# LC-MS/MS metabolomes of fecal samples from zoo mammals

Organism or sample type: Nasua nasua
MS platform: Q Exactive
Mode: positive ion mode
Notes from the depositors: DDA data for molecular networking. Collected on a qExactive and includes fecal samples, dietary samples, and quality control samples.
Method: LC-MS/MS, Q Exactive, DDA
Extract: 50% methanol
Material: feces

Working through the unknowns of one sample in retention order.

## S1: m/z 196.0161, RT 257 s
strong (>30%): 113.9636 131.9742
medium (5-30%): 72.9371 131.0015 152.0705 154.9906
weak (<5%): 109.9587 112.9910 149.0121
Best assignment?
Probably not a sample metabolite as such: iron adduct ion, FeC6H10N3O+. Estimated probability 0.86.

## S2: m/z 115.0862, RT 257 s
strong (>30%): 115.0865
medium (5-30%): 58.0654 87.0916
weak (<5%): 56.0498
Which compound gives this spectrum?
[M+H]+ of C5H10N2O; best candidate, uncertain: 1,3-Dimethyl-2-imidazolidinone, CN1CCN(C)C1=O. Estimated probability 0.68.
Peak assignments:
56.0498 = C3H6N+ (loss of C2H5NO)
58.0654 = C3H8N+ (loss of C2H3NO)
87.0916 = C4H11N2+ (loss of CO)
115.0865 = C5H11N2O+ precursor
Candidates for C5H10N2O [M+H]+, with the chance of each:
1,3-Dimethyl-2-imidazolidinone, CN1CCN(C)C1=O: 0.68
1-methylpiperazin-2-one, CN1CCNCC1=O: 0.07
something else: 0.25

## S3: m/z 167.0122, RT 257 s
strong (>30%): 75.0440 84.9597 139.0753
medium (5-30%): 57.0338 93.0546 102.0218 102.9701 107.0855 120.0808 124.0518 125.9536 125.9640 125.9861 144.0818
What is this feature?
Reads as inorganic or metal-containing ion. A better scan would help confirm this. Estimated probability 0.78.

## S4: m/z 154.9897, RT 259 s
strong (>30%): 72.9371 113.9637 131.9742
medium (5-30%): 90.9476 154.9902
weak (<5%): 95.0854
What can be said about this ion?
Reads as inorganic or metal-containing ion. Estimated probability 0.80.

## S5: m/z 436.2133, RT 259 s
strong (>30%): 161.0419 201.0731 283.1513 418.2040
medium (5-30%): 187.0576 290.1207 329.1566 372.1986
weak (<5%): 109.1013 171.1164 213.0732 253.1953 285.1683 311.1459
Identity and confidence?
C23H34NO5S+; most likely C23H33NO5S as [M+H]+. No structure assigned. A better scan would help confirm this. Estimated probability 0.71.
Peak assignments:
109.1013 = C8H13+
161.0419 = C10H9S+
171.1164 = C13H15+
187.0576 = C12H11S+
201.0731 = C13H13S+
213.0732 = C14H13S+
283.1513 = C19H23S+
290.1207 = C16H20NO2S+
329.1566 = C20H25O2S+
372.1986 = C22H30NO2S+ (loss of CH2O2 + H2O)
418.2040 = C23H32NO4S+ (loss of H2O)

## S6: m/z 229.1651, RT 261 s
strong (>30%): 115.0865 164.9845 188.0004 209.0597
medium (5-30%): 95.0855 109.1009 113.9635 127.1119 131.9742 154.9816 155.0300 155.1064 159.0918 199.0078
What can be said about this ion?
Composition C10H21N4O2+; not identified further. A better scan would help confirm this. Much of the strong signal is not assigned to this ion.

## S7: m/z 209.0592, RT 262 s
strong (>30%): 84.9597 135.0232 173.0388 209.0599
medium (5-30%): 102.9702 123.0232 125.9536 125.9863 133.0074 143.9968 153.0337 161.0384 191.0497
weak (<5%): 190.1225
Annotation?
Mass differences fit H2O to 191.0497, 2 H2O to 173.0388.

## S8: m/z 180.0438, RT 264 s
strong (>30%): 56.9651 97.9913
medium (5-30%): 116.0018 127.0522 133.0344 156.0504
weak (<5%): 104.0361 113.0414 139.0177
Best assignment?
Probably not a sample metabolite as such: calcium adduct ion, CaC6H10N3O+. Estimated probability 0.94.

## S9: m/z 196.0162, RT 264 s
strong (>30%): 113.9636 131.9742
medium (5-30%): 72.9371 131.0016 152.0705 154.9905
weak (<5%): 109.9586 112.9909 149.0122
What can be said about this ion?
Probably not a sample metabolite as such: iron adduct ion, FeC6H10N3O+. Estimated probability 0.86.

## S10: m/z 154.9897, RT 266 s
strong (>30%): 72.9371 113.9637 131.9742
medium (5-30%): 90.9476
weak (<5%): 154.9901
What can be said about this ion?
Reads as inorganic or metal-containing ion. Estimated probability 0.80.

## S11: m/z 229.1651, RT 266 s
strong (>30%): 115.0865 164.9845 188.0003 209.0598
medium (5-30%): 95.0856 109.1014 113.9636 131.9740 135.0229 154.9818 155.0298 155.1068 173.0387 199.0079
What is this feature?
Composition C10H21N4O2+; not identified further. A better scan would help confirm this. Much of the strong signal is not assigned to this ion.

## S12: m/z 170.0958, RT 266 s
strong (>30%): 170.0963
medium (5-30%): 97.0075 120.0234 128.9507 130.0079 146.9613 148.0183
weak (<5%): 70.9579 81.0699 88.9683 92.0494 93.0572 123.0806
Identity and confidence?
Ion formula probably C12H12N+.

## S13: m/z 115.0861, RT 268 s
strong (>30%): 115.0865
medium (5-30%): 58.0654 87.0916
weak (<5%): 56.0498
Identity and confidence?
[M+H]+ of C5H10N2O; best candidate, uncertain: 1,3-Dimethyl-2-imidazolidinone, CN1CCN(C)C1=O. Estimated probability 0.68.
Peak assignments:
56.0498 = C3H6N+ (loss of C2H5NO)
58.0654 = C3H8N+ (loss of C2H3NO)
87.0916 = C4H11N2+ (loss of CO)
115.0865 = C5H11N2O+ precursor
Candidates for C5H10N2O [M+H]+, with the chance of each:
1,3-Dimethyl-2-imidazolidinone, CN1CCN(C)C1=O: 0.68
1-methylpiperazin-2-one, CN1CCNCC1=O: 0.07
something else: 0.25

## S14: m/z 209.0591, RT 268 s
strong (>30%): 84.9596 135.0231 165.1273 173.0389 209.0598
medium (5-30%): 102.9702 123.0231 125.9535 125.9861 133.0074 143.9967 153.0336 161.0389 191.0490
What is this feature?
Probably not a sample metabolite as such: calcium adduct ion, CaC8H13N2O2+. A better scan would help confirm this. Estimated probability 0.69.

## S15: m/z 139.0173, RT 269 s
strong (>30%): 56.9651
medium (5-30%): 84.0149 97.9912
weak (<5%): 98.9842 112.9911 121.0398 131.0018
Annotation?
Probably not a sample metabolite as such: calcium adduct ion, CaC4H7N2O+. Estimated probability 0.92.

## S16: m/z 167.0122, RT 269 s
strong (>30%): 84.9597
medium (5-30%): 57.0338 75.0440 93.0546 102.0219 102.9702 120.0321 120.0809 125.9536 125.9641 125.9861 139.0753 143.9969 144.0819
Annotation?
Probably not a sample metabolite as such: calcium adduct ion, CaC5H7N2O2+. Estimated probability 0.60.

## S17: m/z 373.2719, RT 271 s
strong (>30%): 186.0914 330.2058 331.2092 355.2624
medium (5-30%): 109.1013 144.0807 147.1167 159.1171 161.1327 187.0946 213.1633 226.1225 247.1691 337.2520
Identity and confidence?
Composition C24H37O3+; not identified further. Estimated probability 0.97.
Peak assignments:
109.1013 = C8H13+
147.1167 = C11H15+
159.1171 = C12H15+
161.1327 = C12H17+
213.1633 = C16H21+
247.1691 = C16H23O2+
337.2520 = C24H33O+ (loss of 2 H2O)
355.2624 = C24H35O2+ (loss of H2O)

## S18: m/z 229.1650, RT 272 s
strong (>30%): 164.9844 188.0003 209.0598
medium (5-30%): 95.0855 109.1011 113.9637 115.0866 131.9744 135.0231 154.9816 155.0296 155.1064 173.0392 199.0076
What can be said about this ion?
Composition C10H21N4O2+; not identified further. A better scan would help confirm this. Much of the strong signal is not assigned to this ion.

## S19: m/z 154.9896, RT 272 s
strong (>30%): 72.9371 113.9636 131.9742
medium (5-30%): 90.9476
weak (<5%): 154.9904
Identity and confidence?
Reads as inorganic or metal-containing ion. Estimated probability 0.80.

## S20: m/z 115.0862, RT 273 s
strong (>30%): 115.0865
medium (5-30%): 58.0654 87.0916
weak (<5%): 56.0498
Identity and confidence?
[M+H]+ of C5H10N2O; best candidate, uncertain: 1,3-Dimethyl-2-imidazolidinone, CN1CCN(C)C1=O. Estimated probability 0.68.
Peak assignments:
56.0498 = C3H6N+ (loss of C2H5NO)
58.0654 = C3H8N+ (loss of C2H3NO)
87.0916 = C4H11N2+ (loss of CO)
115.0865 = C5H11N2O+ precursor
Candidates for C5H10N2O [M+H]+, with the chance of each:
1,3-Dimethyl-2-imidazolidinone, CN1CCN(C)C1=O: 0.68
1-methylpiperazin-2-one, CN1CCNCC1=O: 0.07
something else: 0.25

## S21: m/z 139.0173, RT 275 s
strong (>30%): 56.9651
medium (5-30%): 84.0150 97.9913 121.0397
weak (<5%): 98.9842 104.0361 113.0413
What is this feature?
Probably not a sample metabolite as such: calcium adduct ion, CaC4H7N2O+. Estimated probability 0.92.

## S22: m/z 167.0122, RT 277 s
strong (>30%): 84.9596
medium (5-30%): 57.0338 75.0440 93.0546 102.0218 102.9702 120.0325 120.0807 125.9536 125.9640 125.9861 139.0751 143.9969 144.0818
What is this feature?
Probably not a sample metabolite as such: calcium adduct ion, CaC5H7N2O2+. Estimated probability 0.60.

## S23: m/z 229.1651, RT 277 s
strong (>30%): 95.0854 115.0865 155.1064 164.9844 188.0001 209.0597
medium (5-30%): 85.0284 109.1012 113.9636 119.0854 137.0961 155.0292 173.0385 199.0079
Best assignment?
Composition C10H21N4O2+; not identified further. A better scan would help confirm this.

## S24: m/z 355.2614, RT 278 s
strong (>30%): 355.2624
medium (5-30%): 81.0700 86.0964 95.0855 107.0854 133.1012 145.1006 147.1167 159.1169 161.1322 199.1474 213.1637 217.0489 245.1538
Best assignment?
Low-mass fragments fit 161.1322 C12H17+, 159.1169 C12H15+, 147.1167 C11H15+, 145.1006 C11H13+, 133.1012 C10H13+, 107.0854 C8H11+, 95.0855 C7H11+, 86.0964 C5H12N+, 81.0700 C6H9+.

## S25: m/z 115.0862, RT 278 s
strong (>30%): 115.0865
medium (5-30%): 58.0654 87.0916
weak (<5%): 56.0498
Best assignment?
[M+H]+ of C5H10N2O; best candidate, uncertain: 1,3-Dimethyl-2-imidazolidinone, CN1CCN(C)C1=O. Estimated probability 0.68.
Peak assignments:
56.0498 = C3H6N+ (loss of C2H5NO)
58.0654 = C3H8N+ (loss of C2H3NO)
87.0916 = C4H11N2+ (loss of CO)
115.0865 = C5H11N2O+ precursor
Candidates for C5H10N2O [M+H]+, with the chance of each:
1,3-Dimethyl-2-imidazolidinone, CN1CCN(C)C1=O: 0.68
1-methylpiperazin-2-one, CN1CCNCC1=O: 0.07
something else: 0.25

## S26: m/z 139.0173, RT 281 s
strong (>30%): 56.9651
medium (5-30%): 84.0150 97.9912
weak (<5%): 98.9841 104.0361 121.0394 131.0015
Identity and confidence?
Probably not a sample metabolite as such: calcium adduct ion, CaC4H7N2O+. Estimated probability 0.92.

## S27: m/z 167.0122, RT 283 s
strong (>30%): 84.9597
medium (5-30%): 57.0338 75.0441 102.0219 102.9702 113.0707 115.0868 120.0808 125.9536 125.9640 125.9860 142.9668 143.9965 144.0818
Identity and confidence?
Probably not a sample metabolite as such: calcium adduct ion, CaC5H7N2O2+. Estimated probability 0.60.

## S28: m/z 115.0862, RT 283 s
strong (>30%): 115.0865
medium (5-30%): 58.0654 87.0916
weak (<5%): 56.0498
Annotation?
[M+H]+ of C5H10N2O; best candidate, uncertain: 1,3-Dimethyl-2-imidazolidinone, CN1CCN(C)C1=O. Estimated probability 0.68.
Peak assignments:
56.0498 = C3H6N+ (loss of C2H5NO)
58.0654 = C3H8N+ (loss of C2H3NO)
87.0916 = C4H11N2+ (loss of CO)
115.0865 = C5H11N2O+ precursor
Candidates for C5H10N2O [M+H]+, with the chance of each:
1,3-Dimethyl-2-imidazolidinone, CN1CCN(C)C1=O: 0.68
1-methylpiperazin-2-one, CN1CCNCC1=O: 0.07
something else: 0.25

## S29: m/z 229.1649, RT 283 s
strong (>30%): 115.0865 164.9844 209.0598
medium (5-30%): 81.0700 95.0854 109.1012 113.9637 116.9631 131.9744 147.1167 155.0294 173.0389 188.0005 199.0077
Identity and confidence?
Composition C10H21N4O2+; not identified further. A better scan would help confirm this. Much of the strong signal is not assigned to this ion.
